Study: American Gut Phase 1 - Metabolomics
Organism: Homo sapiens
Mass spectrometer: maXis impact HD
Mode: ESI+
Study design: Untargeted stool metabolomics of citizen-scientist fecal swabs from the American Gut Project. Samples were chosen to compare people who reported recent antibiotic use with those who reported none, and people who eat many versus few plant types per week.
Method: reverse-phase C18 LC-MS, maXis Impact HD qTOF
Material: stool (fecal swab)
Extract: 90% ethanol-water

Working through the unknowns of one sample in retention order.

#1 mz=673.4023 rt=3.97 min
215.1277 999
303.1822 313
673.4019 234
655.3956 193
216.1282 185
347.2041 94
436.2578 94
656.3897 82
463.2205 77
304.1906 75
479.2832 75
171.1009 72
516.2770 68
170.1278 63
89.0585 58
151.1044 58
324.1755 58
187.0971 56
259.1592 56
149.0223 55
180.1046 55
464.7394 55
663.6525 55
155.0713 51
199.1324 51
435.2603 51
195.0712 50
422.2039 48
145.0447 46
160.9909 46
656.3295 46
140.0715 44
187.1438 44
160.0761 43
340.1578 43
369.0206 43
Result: Tentative composition C31H61O15+. This scan alone may not settle the call.
Annotated peaks: 155.0713 C8H11O3+ | 171.1009 C9H15O3+ | 187.0971 C9H15O4+ | 199.1324 C11H19O3+ | 215.1277 C11H19O4+ | 303.1822 C15H27O6+ | 435.2603 C21H39O9+ | 479.2832 C23H43O10+ | 673.4019 C31H61O15+ precursor
Possible structures for C31H60O15 [M+H]+ (probability): 0.10 C#CCOCCOCCOCCOCCOCCOCCOCCOCCOCCOCCOCCOCCOCCOCCO | 0.90 not listed

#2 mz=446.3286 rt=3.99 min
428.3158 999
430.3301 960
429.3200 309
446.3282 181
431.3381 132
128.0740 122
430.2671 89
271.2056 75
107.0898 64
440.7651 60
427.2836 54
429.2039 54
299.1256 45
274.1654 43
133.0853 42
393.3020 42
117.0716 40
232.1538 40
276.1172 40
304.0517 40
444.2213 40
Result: Composition C27H44NO4+; not identified further. This scan alone may not settle the call.

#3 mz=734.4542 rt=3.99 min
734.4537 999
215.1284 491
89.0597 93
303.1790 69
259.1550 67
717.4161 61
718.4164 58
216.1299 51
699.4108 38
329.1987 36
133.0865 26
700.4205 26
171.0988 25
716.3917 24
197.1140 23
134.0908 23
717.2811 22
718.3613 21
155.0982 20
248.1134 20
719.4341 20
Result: Ion C33H68NO16+, likely [M+NH4]+ of C33H64O16; structure open. This scan alone may not settle the call.
Annotated peaks: 89.0597 C4H9O2+ | 133.0865 C6H13O3+ | 215.1284 C11H19O4+ | 248.1134 C10H18NO6+ | 259.1550 C13H23O5+ | 303.1790 C15H27O6+ | 734.4537 C33H68NO16+ precursor
Possible structures for C33H64O16 [M+NH4]+ (probability): 0.16 O=C(O)CCCCCCCC(=O)OCCOCCOCCOCCOCCOCCOCCOCCOCCOCCOCCOCCO (in silico) | 0.84 not listed

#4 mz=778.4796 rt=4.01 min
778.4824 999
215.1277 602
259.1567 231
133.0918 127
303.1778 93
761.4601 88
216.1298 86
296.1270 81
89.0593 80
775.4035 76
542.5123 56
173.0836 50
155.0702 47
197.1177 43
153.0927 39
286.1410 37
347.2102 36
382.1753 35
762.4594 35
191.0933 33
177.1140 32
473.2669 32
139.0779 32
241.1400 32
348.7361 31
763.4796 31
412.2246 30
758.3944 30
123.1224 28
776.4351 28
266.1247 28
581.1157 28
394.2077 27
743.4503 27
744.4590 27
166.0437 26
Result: Composition C35H72NO17+; not identified further. This scan alone may not settle the call.
Annotated peaks: 89.0593 C4H9O2+ | 155.0702 C8H11O3+ | 197.1177 C11H17O3+ | 215.1277 C11H19O4+ | 259.1567 C16H21NO2+• | 266.1247 C10H20NO7+ | 296.1270 C18H18NO3+ | 394.2077 C17H32NO9+ | 778.4824 C35H72NO17+ precursor

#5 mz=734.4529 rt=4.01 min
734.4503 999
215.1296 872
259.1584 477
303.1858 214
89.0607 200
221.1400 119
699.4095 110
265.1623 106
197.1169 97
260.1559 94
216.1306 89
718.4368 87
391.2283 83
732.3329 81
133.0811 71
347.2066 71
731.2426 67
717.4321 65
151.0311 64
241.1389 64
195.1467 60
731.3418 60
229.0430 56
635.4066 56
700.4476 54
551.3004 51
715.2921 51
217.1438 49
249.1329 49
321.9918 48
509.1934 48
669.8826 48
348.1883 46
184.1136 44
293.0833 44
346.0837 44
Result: Composition C33H68NO16+; not identified further. This scan alone may not settle the call.
Annotated peaks: 89.0607 C4H9O2+ | 197.1169 C11H17O3+ | 215.1296 C14H17NO+• | 217.1438 C11H21O4+ | 221.1400 C13H19NO2+• | 249.1329 C11H21O6+ | 260.1559 C20H20+• | 347.2066 C17H31O7+ | 391.2283 C26H31O3+ | 734.4503 C33H68NO16+ precursor

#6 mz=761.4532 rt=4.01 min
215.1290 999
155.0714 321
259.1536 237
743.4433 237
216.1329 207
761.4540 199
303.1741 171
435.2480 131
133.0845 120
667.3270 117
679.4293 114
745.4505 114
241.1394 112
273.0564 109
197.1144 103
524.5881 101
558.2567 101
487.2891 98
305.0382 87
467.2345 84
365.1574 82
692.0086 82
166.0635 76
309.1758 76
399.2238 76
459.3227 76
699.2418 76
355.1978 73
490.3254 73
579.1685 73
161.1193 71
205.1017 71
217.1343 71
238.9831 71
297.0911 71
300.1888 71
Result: Ion C35H69O17+, likely [M+H]+ of C35H68O17; structure open. This scan alone may not settle the call.
Annotated peaks: 205.1017 C16H13+ | 215.1290 C11H19O4+ | 259.1536 C13H23O5+ | 297.0911 C21H13O2+ | 303.1741 C22H23O+ | 355.1978 C15H31O9+ | 365.1574 C19H25O7+ | 399.2238 C17H35O10+ | 679.4293 C34H63O13+ loss of CH6O4 | 743.4433 C35H67O16+ loss of H2O | 761.4540 C35H69O17+ precursor
Possible structures for C35H68O17 [M+H]+ (probability): 0.15 O=C(O)CCCCCCCC(=O)OCCOCCOCCOCCOCCOCCOCCOCCOCCOCCOCCOCCOCCO (in silico) | 0.85 not listed

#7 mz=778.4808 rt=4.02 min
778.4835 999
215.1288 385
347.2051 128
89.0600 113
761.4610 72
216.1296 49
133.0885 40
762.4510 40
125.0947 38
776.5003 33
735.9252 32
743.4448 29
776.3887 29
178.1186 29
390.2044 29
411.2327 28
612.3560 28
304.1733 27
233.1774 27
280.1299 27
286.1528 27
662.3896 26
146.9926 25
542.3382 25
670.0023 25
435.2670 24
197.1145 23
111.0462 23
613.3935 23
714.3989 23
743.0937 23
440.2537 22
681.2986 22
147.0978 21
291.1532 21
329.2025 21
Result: Ion C35H72NO17+, likely [M+NH4]+ of C35H68O17; structure open. This scan alone may not settle the call.
Annotated peaks: 89.0600 C4H9O2+ | 146.9926 C4H3O6+ | 215.1288 C11H19O4+ | 347.2051 C17H31O7+ | 411.2327 C29H31O2+ | 613.3935 C33H57O10+ | 743.4448 C35H67O16+ loss of H2O + NH3 | 762.4510 C34H68NO17+ loss of CH4 | 778.4835 C35H72NO17+ precursor
Possible structures for C35H68O17 [M+NH4]+ (probability): 0.16 O=C(O)CCCCCCCC(=O)OCCOCCOCCOCCOCCOCCOCCOCCOCCOCCOCCOCCOCCO (in silico) | 0.84 not listed

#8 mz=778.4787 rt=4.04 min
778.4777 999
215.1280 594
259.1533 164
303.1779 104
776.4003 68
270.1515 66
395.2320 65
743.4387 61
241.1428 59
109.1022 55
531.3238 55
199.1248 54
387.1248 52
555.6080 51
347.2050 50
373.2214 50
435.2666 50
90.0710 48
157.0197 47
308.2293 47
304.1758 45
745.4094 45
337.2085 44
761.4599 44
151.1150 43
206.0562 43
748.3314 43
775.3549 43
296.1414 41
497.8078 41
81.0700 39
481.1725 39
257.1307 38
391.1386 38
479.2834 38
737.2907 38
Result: Ion C35H72NO17+, likely [M+NH4]+ of C35H68O17; structure open. This scan alone may not settle the call.
Annotated peaks: 81.0700 C6H9+ | 109.1022 C8H13+ | 215.1280 C11H19O4+ | 241.1428 C13H21O4+ | 259.1533 C13H23O5+ | 304.1758 C14H26NO6+ | 347.2050 C17H31O7+ | 373.2214 C19H33O7+ | 391.1386 C20H23O8+ | 395.2320 C21H33NO6+• | 743.4387 C35H67O16+ loss of H2O + NH3 | 778.4777 C35H72NO17+ precursor
Possible structures for C35H68O17 [M+NH4]+ (probability): 0.17 O=C(O)CCCCCCCC(=O)OCCOCCOCCOCCOCCOCCOCCOCCOCCOCCOCCOCCOCCO (in silico) | 0.83 not listed

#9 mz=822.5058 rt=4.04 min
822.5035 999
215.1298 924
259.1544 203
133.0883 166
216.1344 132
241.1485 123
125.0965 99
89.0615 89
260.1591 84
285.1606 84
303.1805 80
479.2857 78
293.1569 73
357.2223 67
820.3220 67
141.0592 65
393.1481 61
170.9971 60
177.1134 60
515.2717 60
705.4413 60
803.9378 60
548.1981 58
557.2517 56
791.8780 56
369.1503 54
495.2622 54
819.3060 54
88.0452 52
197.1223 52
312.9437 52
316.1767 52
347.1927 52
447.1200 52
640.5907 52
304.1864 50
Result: Tentative composition C37H76NO18+. This scan alone may not settle the call.
Annotated peaks: 125.0965 C8H13O+ | 215.1298 C14H17NO+• | 259.1544 C13H23O5+ | 303.1805 C15H27O6+ | 316.1767 C15H26NO6+ | 357.2223 C26H29O+ | 369.1503 C25H21O3+ | 393.1481 C27H21O3+ | 515.2717 C22H43O13+ | 705.4413 C36H65O13+ | 822.5035 C37H76NO18+ precursor

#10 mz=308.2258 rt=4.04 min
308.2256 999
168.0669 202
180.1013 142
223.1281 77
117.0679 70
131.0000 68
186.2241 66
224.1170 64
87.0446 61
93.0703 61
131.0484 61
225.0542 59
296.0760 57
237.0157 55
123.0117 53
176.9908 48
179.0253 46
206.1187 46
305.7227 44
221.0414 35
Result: Tentative composition C15H34NO3S+.

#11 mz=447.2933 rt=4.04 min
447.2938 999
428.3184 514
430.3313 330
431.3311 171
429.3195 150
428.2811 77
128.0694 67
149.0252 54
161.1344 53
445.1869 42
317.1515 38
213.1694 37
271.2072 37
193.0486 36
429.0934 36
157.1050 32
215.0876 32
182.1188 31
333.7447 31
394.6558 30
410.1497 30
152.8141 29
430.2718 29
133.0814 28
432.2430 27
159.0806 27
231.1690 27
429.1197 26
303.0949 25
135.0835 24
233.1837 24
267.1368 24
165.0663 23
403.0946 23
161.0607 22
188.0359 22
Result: Tentative composition C21H44NaO8+. This ion alone may not settle the call. Some main peaks are unassigned, so the spectrum may be mixed.

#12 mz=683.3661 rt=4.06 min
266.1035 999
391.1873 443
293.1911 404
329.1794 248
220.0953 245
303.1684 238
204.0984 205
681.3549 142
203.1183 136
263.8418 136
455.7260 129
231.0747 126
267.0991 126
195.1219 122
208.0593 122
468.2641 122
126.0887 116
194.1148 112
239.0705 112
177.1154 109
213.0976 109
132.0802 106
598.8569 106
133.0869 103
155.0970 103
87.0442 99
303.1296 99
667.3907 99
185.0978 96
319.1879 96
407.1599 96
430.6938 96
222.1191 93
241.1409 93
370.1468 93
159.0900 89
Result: Low-mass fragments fit 133.0869 C6H13O3+, 132.0802 C9H10N+, 87.0442 C4H7O2+.

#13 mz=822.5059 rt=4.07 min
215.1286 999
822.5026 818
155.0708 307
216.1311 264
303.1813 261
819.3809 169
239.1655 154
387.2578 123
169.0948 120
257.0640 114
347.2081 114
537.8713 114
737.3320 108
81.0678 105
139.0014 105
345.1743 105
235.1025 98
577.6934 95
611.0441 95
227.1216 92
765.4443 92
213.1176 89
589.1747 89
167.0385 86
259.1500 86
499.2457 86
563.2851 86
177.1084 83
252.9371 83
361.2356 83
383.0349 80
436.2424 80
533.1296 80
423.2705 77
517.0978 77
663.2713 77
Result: Ion C37H76NO18+, likely [M+NH4]+ of C37H72O18; structure open. This scan alone may not settle the call.
Annotated peaks: 155.0708 C8H11O3+ | 215.1286 C11H19O4+ | 239.1655 C14H23O3+ | 303.1813 C15H27O6+ | 345.1743 C13H29O10+ | 347.2081 C17H31O7+ | 361.2356 C22H33O4+ | 387.2578 C27H33NO+• | 423.2705 C31H35O+ | 765.4443 C34H69O18+ loss of C3H7N | 822.5026 C37H76NO18+ precursor
Possible structures for C37H72O18 [M+NH4]+ (probability): 0.16 O=C(O)CCCCCCCC(=O)OCCOCCOCCOCCOCCOCCOCCOCCOCCOCCOCCOCCOCCOCCO (in silico) | 0.84 not listed

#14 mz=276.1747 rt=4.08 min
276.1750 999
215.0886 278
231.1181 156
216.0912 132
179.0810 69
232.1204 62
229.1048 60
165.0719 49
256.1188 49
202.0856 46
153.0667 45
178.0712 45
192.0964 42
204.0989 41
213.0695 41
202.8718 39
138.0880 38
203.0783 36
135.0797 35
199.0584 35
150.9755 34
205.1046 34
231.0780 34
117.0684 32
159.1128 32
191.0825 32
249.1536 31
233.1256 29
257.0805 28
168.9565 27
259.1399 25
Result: Composition C20H22N+; not identified further.

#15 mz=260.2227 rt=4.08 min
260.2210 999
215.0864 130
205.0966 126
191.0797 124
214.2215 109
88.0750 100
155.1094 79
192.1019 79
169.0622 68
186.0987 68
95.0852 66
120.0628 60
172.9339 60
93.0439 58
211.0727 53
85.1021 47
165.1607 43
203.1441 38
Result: Tentative composition C14H30NO3+. This scan alone may not settle the call.

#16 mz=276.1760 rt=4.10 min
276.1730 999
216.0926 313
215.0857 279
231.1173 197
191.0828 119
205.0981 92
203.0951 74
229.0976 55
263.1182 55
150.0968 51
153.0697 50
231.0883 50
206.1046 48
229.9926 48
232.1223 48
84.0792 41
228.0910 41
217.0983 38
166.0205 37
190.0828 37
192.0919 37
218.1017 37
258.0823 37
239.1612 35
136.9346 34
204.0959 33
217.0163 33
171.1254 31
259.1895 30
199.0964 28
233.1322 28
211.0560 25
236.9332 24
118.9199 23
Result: Composition C20H22N+; not identified further. This scan alone may not settle the call.
